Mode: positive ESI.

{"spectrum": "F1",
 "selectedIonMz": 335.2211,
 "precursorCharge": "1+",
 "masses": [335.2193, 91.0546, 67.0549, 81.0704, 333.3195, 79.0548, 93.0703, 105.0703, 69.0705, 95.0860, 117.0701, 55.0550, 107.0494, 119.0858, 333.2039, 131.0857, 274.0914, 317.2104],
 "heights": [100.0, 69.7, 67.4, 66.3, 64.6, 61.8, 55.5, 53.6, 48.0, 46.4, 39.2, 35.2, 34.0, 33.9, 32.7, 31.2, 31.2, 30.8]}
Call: By mass alone: 131.0857 C10H11+, 119.0858 C9H11+, 117.0701 C9H9+, 107.0494 C7H7O+, 105.0703 C8H9+, 95.0860 C7H11+, 93.0703 C7H9+, 91.0546 C7H7+, 81.0704 C6H9+, 79.0548 C6H7+, 69.0705 C5H9+, 67.0549 C5H7+, 55.0550 C4H7+. Eluted at 162 s.

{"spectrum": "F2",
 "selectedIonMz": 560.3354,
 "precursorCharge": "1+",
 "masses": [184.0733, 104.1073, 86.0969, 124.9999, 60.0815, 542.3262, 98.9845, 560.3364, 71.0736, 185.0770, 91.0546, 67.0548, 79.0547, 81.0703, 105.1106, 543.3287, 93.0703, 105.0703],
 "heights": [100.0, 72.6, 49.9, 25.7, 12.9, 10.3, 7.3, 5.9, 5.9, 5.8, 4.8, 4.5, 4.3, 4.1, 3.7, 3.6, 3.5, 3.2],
 "ann": ["C5H15NO4P+", "C5H14NO+", "C5H12N+", "C2H6O4P+", "C3H10N+", "C28H49NO7P+", "H4O4P+", "C28H51NO8P+ (precursor)", "", "", "C7H7+", "C5H7+", "C6H7+", "C6H9+", "", "", "", ""]}
Call: C28H51NO8P+; most likely C28H50NO8P as [M+H]+. No structure assigned. Class: Glycerophospholipids. Eluted at 162 s.

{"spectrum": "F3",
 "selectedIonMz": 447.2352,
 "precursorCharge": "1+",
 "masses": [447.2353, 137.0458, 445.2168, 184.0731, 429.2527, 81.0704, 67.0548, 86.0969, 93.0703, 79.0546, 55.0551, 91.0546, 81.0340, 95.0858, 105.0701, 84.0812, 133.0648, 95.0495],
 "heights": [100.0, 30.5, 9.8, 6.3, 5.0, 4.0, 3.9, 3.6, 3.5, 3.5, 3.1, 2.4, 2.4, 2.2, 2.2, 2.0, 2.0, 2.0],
 "ann": ["C21H31N6O5+ (precursor)", "", "", "C7H10N3O3+", "", "C6H9+", "C5H7+", "C5H12N+", "C7H9+", "C6H7+", "C4H7+", "C7H7+", "C5H5O+", "C7H11+", "C8H9+", "C5H10N+", "C9H9O+", "C6H7O+"]}
Call: Best ion formula, uncertain: C21H31N6O5+. The call may need more than this one scan. Eluted at 157 s.
Ranked candidates for C21H30N6O5 [M+H]+: NCCCCC(N)C(=O)NC(Cc1cnc[nH]1)C(=O)NC(Cc1ccc(O)cc1)C(=O)O (0.39) | none of these (0.61)

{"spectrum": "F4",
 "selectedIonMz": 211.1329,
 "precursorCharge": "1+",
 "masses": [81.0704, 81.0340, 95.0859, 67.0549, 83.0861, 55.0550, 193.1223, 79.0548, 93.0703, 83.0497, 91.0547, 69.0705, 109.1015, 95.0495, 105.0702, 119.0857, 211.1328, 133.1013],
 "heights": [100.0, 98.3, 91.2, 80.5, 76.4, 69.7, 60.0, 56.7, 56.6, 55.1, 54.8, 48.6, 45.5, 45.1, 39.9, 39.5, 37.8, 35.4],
 "ann": ["C6H9+", "C5H5O+", "C7H11+", "C5H7+", "C6H11+", "C4H7+", "C12H17O2+", "C6H7+", "C7H9+", "C5H7O+", "C7H7+", "C5H9+", "C8H13+", "C6H7O+", "C8H9+", "C9H11+", "C12H19O3+ (precursor)", "C10H13+"]}
Call: C12H19O3+; most likely C12H18O3 as [M+H]+. No structure assigned. Eluted at 157 s.
Ranked candidates for C12H18O3 [M+H]+: 2-furan-octanoic acid, O=C(O)CCCCCCCc1ccco1 (0.10) | none of these (0.90)

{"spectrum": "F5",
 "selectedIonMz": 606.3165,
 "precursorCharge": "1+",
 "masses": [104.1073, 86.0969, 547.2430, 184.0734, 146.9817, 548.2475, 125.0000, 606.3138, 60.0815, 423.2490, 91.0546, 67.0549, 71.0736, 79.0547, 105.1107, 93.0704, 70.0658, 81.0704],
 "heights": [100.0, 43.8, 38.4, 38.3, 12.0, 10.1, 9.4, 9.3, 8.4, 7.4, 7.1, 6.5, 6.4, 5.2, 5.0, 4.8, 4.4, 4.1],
 "ann": ["C5H14NO+", "C5H12N+", "C27H41NaO8P+", "", "C2H5NaO4P+", "", "", "C30H50NNaO8P+ (precursor)", "C3H10N+", "C18H41NaO7P+", "C7H7+", "C5H7+", "", "C6H7+", "", "C7H9+", "C4H8N+", "C6H9+"]}
Call: Tentatively the lipid PC 22:5 (C30H50NO8P, [M+Na]+). Eluted at 162 s.

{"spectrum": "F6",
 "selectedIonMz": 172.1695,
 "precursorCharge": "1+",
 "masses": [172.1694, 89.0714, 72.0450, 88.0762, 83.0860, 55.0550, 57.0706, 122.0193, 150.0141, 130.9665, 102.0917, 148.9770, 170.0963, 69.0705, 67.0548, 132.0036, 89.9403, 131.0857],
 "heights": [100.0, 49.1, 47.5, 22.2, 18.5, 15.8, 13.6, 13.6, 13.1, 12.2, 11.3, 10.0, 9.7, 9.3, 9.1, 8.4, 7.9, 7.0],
 "ann": ["C10H22NO+ (precursor)", "", "C3H6NO+", "C4H10NO+", "C6H11+", "C4H7+", "C4H9+", "", "", "", "C5H12NO+", "", "", "C5H9+", "C5H7+", "", "", ""]}
Call: C10H22NO+; most likely C10H21NO as [M+H]+. No structure assigned. Eluted at 163 s.
Ranked candidates for C10H21NO [M+H]+: Decanamide, CCCCCCCCCC(N)=O (0.13) | none of these (0.87)

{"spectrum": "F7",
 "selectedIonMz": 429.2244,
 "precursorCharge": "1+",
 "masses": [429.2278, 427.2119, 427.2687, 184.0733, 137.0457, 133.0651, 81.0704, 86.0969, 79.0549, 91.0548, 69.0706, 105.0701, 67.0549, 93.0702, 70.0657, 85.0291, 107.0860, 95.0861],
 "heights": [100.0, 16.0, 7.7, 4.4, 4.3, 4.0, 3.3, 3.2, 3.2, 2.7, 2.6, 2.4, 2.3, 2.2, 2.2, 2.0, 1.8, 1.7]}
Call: By mass alone: 107.0860 C8H11+, 105.0701 C8H9+, 95.0861 C7H11+, 93.0702 C7H9+, 91.0548 C7H7+, 86.0969 C5H12N+, 85.0291 C4H5O2+, 81.0704 C6H9+, 79.0549 C6H7+, 70.0657 C4H8N+, 69.0706 C5H9+, 67.0549 C5H7+. Eluted at 157 s.

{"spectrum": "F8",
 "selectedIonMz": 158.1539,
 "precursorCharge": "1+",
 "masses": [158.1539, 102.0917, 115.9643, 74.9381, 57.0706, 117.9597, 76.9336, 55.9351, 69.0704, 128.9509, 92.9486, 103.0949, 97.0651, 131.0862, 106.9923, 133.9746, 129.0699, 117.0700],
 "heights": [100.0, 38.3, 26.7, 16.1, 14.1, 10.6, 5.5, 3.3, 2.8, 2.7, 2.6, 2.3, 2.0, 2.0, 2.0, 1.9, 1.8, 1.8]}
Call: C9H20NO+; most likely C9H19NO as [M+H]+. No structure assigned. Eluted at 159 s.

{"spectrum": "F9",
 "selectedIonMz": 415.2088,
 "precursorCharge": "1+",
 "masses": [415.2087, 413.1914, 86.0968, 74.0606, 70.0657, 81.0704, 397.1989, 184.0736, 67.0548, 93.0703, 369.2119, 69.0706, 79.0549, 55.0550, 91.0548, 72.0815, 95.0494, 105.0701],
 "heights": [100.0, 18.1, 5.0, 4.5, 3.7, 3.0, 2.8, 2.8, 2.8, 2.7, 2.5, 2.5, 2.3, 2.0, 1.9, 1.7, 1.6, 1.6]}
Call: Mass differences fit H2O to 397.1989. By mass alone: 105.0701 C8H9+, 95.0494 C6H7O+, 93.0703 C7H9+, 91.0548 C7H7+, 86.0968 C5H12N+, 81.0704 C6H9+, 79.0549 C6H7+, 74.0606 C3H8NO+, 72.0815 C4H10N+, 70.0657 C4H8N+, 69.0706 C5H9+, 67.0548 C5H7+, 55.0550 C4H7+. Ranked ion formulas (unconfirmed): C19H31N2O8+ (92% of fragment height). Eluted at 157 s.

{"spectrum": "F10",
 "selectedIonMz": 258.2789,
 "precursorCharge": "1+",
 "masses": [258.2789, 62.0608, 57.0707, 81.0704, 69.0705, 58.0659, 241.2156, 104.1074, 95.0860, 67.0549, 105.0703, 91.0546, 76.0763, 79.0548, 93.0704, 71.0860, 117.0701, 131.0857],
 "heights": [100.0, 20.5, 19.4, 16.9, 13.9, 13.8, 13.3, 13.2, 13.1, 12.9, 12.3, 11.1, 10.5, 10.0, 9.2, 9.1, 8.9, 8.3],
 "ann": ["C16H36NO+ (precursor)", "", "C4H9+", "C6H9+", "C5H9+", "", "", "", "C7H11+", "C5H7+", "", "", "", "", "", "C5H11+", "", ""]}
Call: Best ion formula, uncertain: C16H36NO+. Eluted at 163 s.

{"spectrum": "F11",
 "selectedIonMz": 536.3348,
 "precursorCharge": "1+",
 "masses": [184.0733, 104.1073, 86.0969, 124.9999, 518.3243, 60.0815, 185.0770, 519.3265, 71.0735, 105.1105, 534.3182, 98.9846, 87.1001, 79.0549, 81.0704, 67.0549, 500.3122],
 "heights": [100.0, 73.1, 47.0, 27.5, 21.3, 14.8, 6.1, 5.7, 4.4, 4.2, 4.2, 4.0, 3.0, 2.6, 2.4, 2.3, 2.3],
 "ann": ["C5H15NO4P+", "C5H14NO+", "C5H12N+", "C2H6O4P+", "C26H49NO7P+", "C3H10N+", "", "", "", "", "", "H4O4P+", "", "", "", "", ""]}
Call: C26H51NO8P+; most likely C26H50NO8P as [M+H]+. No structure assigned. Class: Glycerophospholipids. Eluted at 158 s.

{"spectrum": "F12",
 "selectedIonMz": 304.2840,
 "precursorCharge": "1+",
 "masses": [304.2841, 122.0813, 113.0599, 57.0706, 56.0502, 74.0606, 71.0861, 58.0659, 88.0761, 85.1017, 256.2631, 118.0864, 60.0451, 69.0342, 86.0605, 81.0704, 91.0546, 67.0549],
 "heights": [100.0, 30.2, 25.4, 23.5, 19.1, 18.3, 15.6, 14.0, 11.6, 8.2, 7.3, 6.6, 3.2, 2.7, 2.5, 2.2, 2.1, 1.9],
 "ann": ["C17H38NO3+ (precursor)", "C4H12NO3+", "C6H9O2+", "C4H9+", "C3H6N+", "C3H8NO+", "C5H11+", "C3H8N+", "C4H10NO+", "C6H13+", "C16H34NO+", "C5H12NO2+", "C2H6NO+", "C4H5O+", "C4H8NO+", "C6H9+", "C7H7+", "C5H7+"]}
Call: C17H38NO3+; most likely C17H37NO3 as [M+H]+. No structure assigned. Class: Organonitrogen compounds. Eluted at 160 s.
Ranked candidates for C17H37NO3 [M+H]+: N,N-bis(2-hydroxyethyl)tridecan-1-amine oxide, CCCCCCCCCCCCC[N+]([O-])(CCO)CCO (0.49) | none of these (0.51)

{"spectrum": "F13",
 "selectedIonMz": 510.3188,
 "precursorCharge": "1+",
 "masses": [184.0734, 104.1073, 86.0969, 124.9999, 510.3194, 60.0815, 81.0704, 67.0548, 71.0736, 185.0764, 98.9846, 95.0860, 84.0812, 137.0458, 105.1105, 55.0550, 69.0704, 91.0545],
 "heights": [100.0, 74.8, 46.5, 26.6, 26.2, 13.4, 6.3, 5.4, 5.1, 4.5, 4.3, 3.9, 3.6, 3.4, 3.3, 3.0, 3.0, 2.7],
 "ann": ["C5H15NO4P+", "C5H14NO+", "C5H12N+", "C2H6O4P+", "C24H49NO8P+ (precursor)", "C3H10N+", "C6H9+", "C5H7+", "", "", "H4O4P+", "", "", "", "", "", "", ""]}
Call: Tentatively the lipid LPC 16:1;O (C24H48NO8P, [M+H]+). Eluted at 163 s.

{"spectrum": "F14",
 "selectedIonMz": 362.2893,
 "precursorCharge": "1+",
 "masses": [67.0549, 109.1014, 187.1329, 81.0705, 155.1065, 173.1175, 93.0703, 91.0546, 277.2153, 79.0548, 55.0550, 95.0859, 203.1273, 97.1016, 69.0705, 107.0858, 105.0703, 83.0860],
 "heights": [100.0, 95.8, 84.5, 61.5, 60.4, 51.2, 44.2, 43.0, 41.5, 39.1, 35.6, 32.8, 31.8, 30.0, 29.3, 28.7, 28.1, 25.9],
 "ann": ["C5H7+", "C8H13+", "C10H19O3+", "C6H9+", "C9H15O2+", "C9H17O3+", "C7H9+", "C7H7+", "", "C6H7+", "C4H7+", "C7H11+", "", "C7H13+", "C5H9+", "C8H11+", "C8H9+", "C6H11+"]}
Call: C19H40NO5+; most likely C19H36O5 as [M+NH4]+. No structure assigned. Class: Fatty Acyls. Eluted at 162 s.

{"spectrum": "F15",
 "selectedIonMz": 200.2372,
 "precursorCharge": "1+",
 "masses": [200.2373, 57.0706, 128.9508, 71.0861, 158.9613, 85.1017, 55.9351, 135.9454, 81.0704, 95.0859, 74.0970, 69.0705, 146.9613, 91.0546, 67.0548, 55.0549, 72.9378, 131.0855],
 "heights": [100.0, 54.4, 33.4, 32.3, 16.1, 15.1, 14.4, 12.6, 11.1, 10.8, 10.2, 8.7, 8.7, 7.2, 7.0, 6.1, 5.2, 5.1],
 "ann": ["C13H30N+ (precursor)", "C4H9+", "", "C5H11+", "", "C6H13+", "", "", "", "", "", "C5H9+", "", "", "", "C4H7+", "", ""]}
Call: C13H30N+; most likely C13H26 as [M+NH4]+. No structure assigned. Eluted at 160 s.

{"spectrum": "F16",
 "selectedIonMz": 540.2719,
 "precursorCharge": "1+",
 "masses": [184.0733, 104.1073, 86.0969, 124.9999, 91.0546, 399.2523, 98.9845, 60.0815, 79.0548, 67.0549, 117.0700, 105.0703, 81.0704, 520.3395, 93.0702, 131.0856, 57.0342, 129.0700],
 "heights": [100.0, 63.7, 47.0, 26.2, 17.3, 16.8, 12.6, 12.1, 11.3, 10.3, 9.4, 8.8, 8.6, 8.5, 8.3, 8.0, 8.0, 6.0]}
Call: Ranked ion formulas (unconfirmed): C27H43NO8P+ (93% of fragment height). The first would be C27H42NO8P as [M+H]+. Under C27H43NO8P+: assigned ions: 184.0733 C5H15NO4P+, 131.0856 C10H11+, 129.0700 C10H9+, 124.9999 C2H6O4P+, 117.0700 C9H9+, 105.0703 C8H9+, 104.1073 C5H14NO+, 98.9845 H4O4P+, 93.0702 C7H9+, 91.0546 C7H7+, 86.0969 C5H12N+, 81.0704 C6H9+, 79.0548 C6H7+, 67.0549 C5H7+, 60.0815 C3H10N+, 57.0342 C3H5O+. Eluted at 159 s.

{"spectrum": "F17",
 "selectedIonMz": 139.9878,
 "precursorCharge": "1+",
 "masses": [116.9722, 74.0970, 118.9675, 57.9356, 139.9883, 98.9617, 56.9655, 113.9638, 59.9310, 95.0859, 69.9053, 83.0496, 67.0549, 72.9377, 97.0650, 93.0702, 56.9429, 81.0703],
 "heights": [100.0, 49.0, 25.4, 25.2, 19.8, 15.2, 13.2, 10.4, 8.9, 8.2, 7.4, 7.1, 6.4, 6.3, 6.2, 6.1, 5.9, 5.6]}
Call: Likely inorganic or metal-containing ion. Eluted at 162 s.

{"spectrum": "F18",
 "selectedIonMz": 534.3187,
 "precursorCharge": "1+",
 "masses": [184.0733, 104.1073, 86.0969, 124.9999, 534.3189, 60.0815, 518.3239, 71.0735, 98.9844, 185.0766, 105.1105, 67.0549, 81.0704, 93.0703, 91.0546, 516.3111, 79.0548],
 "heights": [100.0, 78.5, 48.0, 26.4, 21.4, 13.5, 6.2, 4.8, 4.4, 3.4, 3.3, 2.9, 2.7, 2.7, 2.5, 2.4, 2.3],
 "ann": ["C5H15NO4P+", "C5H14NO+", "C5H12N+", "C2H6O4P+", "C26H49NO8P+ (precursor)", "C3H10N+", "", "", "H4O4P+", "", "", "", "", "", "", "", ""]}
Call: Probably PC 18:2, C26H48NO8P, as [M+H]+. Eluted at 160 s.

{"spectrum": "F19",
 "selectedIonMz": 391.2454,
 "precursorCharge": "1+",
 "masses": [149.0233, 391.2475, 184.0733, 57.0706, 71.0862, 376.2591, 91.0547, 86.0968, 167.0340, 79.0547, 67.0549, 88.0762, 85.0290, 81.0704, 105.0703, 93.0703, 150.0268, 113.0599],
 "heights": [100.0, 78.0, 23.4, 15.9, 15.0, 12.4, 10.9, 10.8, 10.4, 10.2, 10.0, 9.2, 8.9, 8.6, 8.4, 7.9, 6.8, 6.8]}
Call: By mass alone: 113.0599 C6H9O2+, 105.0703 C8H9+, 93.0703 C7H9+, 91.0547 C7H7+, 88.0762 C4H10NO+, 86.0968 C5H12N+, 85.0290 C4H5O2+, 81.0704 C6H9+, 79.0547 C6H7+, 71.0862 C5H11+, 67.0549 C5H7+, 57.0706 C4H9+. Eluted at 164 s.

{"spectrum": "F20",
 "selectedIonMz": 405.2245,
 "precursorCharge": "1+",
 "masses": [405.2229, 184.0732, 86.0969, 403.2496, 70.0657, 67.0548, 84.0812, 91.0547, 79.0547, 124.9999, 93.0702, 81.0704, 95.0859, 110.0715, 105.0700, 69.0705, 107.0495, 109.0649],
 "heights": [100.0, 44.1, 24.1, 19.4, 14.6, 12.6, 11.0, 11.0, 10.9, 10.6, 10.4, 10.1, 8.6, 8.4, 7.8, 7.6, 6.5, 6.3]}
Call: By mass alone: 110.0715 C5H8N3+, 107.0495 C7H7O+, 105.0700 C8H9+, 95.0859 C7H11+, 93.0702 C7H9+, 91.0547 C7H7+, 86.0969 C5H12N+, 84.0812 C5H10N+, 81.0704 C6H9+, 79.0547 C6H7+, 70.0657 C4H8N+, 69.0705 C5H9+, 67.0548 C5H7+. Eluted at 164 s.

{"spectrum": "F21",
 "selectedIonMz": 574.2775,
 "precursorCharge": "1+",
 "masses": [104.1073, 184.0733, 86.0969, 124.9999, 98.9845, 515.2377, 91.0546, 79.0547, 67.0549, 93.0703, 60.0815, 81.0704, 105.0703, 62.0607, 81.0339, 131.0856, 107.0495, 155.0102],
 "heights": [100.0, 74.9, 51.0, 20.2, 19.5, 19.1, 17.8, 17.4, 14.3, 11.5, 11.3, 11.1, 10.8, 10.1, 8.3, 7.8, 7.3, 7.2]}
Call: By mass alone: 131.0856 C10H11+, 107.0495 C7H7O+, 105.0703 C8H9+, 104.1073 C5H14NO+, 93.0703 C7H9+, 91.0546 C7H7+, 86.0969 C5H12N+, 81.0704 C6H9+, 81.0339 C5H5O+, 79.0547 C6H7+, 67.0549 C5H7+, 62.0607 C2H8NO+, 60.0815 C3H10N+. Eluted at 156 s.

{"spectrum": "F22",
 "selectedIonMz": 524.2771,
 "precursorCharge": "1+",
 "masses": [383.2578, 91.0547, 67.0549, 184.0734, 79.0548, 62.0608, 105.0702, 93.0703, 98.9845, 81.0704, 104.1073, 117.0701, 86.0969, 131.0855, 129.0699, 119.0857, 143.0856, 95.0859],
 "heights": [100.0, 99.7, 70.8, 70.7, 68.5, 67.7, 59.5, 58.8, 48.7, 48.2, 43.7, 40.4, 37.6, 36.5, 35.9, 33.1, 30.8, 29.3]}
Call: Ranked ion formulas (unconfirmed): C27H43NO7P+ (96% of fragment height). The first would be C27H42NO7P as [M+H]+. Under C27H43NO7P+: peaks explained: 184.0734 C5H15NO4P+, 143.0856 C11H11+, 131.0855 C10H11+, 129.0699 C10H9+, 119.0857 C9H11+, 117.0701 C9H9+, 105.0702 C8H9+, 104.1073 C5H14NO+, 98.9845 H4O4P+, 95.0859 C7H11+, 93.0703 C7H9+, 91.0547 C7H7+, 86.0969 C5H12N+, 81.0704 C6H9+, 79.0548 C6H7+, 67.0549 C5H7+, 62.0608 C2H8NO+. Eluted at 158 s.

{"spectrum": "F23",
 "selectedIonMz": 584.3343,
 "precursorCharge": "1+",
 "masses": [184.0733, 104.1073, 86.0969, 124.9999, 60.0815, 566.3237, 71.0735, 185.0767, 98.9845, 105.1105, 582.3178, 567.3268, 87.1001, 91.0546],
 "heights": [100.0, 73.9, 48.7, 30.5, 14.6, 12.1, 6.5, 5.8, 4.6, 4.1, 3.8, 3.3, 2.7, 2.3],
 "ann": ["C5H15NO4P+", "C5H14NO+", "C5H12N+", "C2H6O4P+", "C3H10N+", "C30H49NO7P+", "", "", "H4O4P+", "", "", "", "", ""]}
Call: Tentatively the lipid LPC 22:6;O (C30H50NO8P, [M+H]+). Eluted at 159 s.

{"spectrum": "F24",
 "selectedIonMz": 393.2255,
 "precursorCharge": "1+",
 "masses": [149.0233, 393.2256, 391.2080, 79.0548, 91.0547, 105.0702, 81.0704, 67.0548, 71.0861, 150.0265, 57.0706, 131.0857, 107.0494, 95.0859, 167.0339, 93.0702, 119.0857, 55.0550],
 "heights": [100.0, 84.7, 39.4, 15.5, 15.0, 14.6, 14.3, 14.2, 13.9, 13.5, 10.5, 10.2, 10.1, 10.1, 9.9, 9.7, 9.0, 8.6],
 "ann": ["C8H5O3+", "C20H34NaO6+ (precursor)", "", "C6H7+", "C7H7+", "C8H9+", "C6H9+", "C5H7+", "C5H11+", "", "C4H9+", "C10H11+", "C7H7O+", "C7H11+", "C8H7O4+", "C7H9+", "C9H11+", "C4H7+"]}
Call: Best ion formula, uncertain: C20H34NaO6+. Eluted at 156 s.

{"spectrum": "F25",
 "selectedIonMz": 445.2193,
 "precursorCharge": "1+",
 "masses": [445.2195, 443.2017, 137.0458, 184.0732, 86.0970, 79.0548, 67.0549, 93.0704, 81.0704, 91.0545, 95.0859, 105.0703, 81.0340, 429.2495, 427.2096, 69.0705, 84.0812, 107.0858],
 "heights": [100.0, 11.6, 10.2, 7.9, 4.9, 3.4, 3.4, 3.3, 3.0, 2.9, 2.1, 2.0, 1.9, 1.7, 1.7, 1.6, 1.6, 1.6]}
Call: Mass differences fit H2O to 427.2096. By mass alone: 107.0858 C8H11+, 105.0703 C8H9+, 95.0859 C7H11+, 93.0704 C7H9+, 91.0545 C7H7+, 86.0970 C5H12N+, 84.0812 C5H10N+, 81.0704 C6H9+, 81.0340 C5H5O+, 79.0548 C6H7+, 69.0705 C5H9+, 67.0549 C5H7+. Eluted at 158 s.

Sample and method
Species: Mus musculus
Instrument: Q Exactive
Study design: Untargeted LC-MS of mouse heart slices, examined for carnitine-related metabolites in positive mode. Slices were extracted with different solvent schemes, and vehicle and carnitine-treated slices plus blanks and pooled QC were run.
Extract: methanol-water (1:1)
Material: heart slices
Method: C8 column, positive mode, Q Exactive
Latitude and longitude as deposited: 35.19 N, 97.44 W
Title: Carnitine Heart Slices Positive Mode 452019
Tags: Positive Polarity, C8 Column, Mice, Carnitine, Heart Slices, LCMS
